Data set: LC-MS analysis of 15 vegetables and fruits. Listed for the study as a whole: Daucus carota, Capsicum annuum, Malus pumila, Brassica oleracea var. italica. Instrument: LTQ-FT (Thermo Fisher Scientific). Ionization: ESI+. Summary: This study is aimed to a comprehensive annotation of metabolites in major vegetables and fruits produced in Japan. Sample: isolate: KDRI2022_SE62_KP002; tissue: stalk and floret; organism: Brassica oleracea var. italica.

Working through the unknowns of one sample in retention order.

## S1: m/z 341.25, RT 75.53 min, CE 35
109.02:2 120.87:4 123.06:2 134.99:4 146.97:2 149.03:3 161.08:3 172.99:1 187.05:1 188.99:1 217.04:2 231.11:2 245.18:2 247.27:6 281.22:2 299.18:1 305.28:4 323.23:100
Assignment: Tentative composition C23H33O2+. This spectrum alone may not be enough to confirm it.

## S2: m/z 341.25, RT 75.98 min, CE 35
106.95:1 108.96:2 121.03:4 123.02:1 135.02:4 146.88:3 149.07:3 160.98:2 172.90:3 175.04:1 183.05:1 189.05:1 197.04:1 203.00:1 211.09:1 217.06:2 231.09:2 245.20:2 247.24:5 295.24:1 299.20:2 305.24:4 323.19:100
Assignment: Tentative composition C23H33O2+. This spectrum alone may not be enough to confirm it.

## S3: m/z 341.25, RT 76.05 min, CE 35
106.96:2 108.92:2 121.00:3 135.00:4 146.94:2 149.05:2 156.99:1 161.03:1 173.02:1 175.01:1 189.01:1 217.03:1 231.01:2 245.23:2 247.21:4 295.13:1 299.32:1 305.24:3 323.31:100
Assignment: Tentative composition C23H33O2+. This spectrum alone may not be enough to confirm it.

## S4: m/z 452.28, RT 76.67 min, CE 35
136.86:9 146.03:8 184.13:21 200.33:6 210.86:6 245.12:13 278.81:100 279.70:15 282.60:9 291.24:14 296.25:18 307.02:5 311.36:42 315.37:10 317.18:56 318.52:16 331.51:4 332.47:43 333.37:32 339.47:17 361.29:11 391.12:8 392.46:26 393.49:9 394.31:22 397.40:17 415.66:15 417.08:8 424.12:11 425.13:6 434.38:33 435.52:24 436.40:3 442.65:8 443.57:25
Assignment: Tentative composition C21H43NO7P+. This spectrum alone may not be enough to confirm it.

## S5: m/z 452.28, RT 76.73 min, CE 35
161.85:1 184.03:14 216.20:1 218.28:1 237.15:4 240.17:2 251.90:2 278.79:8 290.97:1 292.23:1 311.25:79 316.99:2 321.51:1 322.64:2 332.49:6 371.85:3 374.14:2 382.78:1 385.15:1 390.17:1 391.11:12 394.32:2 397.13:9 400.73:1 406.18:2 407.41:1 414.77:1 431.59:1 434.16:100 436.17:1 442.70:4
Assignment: Tentative composition C21H43NO7P+. This spectrum alone may not be enough to confirm it.

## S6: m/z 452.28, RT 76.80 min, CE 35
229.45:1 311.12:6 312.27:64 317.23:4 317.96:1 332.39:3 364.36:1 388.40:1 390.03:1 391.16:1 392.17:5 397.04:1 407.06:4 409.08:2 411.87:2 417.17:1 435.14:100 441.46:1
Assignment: Tentative composition C21H43NO7P+. This spectrum alone may not be enough to confirm it.

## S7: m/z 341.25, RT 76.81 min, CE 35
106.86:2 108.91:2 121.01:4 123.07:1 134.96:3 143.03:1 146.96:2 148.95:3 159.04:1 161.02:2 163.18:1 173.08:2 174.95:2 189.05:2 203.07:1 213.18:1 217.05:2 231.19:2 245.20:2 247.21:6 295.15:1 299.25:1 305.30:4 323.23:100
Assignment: Tentative composition C23H33O2+. This spectrum alone may not be enough to confirm it.

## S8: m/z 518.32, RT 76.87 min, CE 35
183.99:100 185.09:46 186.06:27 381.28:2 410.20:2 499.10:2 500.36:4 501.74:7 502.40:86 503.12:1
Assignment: Tentative composition C26H49NO7P+. This spectrum alone may not be enough to confirm it.

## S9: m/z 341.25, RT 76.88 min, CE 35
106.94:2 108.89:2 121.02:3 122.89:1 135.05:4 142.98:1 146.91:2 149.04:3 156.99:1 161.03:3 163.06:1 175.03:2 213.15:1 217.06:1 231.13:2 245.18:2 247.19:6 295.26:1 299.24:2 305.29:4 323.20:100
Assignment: Tentative composition C23H33O2+. This spectrum alone may not be enough to confirm it.

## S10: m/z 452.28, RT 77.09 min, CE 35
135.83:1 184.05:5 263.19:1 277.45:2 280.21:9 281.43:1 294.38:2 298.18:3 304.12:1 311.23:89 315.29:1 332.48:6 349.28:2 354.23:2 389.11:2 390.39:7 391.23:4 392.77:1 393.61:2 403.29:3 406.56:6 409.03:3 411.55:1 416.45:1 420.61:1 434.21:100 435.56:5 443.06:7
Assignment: Tentative composition C21H43NO7P+. This spectrum alone may not be enough to confirm it.

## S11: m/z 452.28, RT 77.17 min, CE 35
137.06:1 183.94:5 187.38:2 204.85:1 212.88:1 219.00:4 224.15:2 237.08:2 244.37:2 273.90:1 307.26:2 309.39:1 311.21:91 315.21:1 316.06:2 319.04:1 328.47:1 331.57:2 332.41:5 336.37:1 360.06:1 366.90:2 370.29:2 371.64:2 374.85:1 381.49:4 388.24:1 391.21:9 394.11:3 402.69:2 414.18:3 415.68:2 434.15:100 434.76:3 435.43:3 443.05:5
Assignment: Tentative composition C21H43NO7P+. This spectrum alone may not be enough to confirm it.

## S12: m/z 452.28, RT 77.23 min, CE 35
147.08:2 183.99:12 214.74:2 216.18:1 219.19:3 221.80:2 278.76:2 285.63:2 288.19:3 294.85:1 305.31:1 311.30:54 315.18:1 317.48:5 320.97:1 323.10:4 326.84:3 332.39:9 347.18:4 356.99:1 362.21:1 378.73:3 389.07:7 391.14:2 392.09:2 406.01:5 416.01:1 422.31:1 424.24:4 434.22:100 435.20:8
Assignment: Tentative composition C21H43NO7P+. This spectrum alone may not be enough to confirm it.

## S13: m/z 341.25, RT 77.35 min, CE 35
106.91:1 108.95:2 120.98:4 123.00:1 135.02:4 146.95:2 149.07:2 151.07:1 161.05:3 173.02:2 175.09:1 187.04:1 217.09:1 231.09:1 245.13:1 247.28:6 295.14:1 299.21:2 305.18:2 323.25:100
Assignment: Tentative composition C23H33O2+. This spectrum alone may not be enough to confirm it.

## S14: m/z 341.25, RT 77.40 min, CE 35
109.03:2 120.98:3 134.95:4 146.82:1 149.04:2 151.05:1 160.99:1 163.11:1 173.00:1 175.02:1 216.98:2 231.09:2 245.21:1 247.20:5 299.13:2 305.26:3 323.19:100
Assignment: Tentative composition C23H33O2+. This spectrum alone may not be enough to confirm it.

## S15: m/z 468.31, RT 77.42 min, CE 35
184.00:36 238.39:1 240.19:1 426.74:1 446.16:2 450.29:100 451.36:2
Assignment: Tentative composition C22H47NO7P+. This spectrum alone may not be enough to confirm it.

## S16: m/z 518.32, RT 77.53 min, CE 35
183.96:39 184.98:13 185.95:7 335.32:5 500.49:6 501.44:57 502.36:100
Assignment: Tentative composition C26H49NO7P+. This spectrum alone may not be enough to confirm it.
